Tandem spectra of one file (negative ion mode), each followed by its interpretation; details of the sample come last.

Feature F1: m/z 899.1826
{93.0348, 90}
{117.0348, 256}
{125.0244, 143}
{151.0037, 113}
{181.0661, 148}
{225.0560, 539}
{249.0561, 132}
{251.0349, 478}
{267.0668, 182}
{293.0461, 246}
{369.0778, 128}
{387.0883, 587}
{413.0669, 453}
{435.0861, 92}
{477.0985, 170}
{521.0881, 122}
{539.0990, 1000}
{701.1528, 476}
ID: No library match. No confident formula. Fragments with one fitting formula: 125.0244 C6H5O3-, 93.0348 C6H5O-. Energy setting: 27.5.

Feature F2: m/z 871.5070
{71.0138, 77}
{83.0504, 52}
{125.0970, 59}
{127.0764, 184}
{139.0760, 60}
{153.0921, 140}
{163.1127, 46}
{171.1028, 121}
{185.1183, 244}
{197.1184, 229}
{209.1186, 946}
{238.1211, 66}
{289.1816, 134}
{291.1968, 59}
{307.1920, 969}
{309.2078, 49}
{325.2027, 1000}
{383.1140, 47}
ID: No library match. No confident formula. Fragments with one fitting formula: 171.1028 C9H15O3-, 127.0764 C7H11O2-, 125.0970 C8H13O-, 83.0504 C5H7O-, 71.0138 C3H3O2-. Energy setting: 27.5.

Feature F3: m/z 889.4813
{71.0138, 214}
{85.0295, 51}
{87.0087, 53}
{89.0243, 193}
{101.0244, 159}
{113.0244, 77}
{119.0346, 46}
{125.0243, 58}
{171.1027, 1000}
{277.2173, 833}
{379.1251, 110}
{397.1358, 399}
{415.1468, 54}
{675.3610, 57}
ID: Ion formula probably C44H73O18-. Energy setting: 27.5.
Fragment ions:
  71.0138: C3H3O2-
  85.0295: C4H5O2-
  87.0087: C3H3O3-
  89.0243: C3H5O3-
  101.0244: C4H5O3-
  113.0244: C5H5O3-
  119.0346: C4H7O4-
  125.0243: C6H5O3-
  171.1027: C9H15O3-
  277.2173: C18H29O2-
  379.1251: C15H23O11-
  397.1358: C15H25O12-
  415.1468: C15H27O13-
  675.3610: C33H55O14-

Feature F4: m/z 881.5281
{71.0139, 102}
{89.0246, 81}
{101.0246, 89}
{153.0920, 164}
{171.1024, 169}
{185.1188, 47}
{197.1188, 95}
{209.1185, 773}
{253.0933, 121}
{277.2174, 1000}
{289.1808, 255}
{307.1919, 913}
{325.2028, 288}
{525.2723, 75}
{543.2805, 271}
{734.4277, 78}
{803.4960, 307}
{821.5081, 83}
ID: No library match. No confident formula. Fragments with one fitting formula: 101.0246 C4H5O3-, 89.0246 C3H5O3-, 71.0139 C3H3O2-. Energy setting: 27.5.

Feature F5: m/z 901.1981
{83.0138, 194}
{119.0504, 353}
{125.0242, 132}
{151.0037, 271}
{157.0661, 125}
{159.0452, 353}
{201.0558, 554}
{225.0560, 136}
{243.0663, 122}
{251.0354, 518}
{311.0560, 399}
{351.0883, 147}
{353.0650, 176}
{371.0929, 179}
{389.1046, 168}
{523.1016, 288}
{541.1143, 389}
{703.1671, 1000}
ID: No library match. No confident formula. Fragments with one fitting formula: 125.0242 C6H5O3-, 83.0138 C4H3O2-. Energy setting: 27.5.

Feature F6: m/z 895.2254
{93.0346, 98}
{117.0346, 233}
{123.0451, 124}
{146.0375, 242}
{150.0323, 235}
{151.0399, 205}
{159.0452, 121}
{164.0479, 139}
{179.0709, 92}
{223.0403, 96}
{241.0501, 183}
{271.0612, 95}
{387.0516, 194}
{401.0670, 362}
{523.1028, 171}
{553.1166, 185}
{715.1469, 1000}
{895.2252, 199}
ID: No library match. No confident formula. Fragments with one fitting formula: 123.0451 C7H7O2-, 93.0346 C6H5O-. Energy setting: 27.5.

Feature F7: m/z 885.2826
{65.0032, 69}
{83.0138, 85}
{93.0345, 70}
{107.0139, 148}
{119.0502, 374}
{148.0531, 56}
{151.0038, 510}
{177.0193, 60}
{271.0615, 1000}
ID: Ion formula probably C43H49O20-. Energy setting: 27.5.
Fragment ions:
  65.0032: C4HO-
  83.0138: C4H3O2-
  93.0345: C6H5O-
  119.0502: C8H7O-
  177.0193: C9H5O4-
  271.0615: C15H11O5-

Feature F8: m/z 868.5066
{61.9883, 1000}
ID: Ion formula probably C45H74NO15-. Energy setting: 27.5.

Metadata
Organism listed for the study: Cycas revoluta
Mass spectrometer: Q Exactive
Dataset: Reference metabolome of Cycas revoluta, several tissues, redundant spectra removed
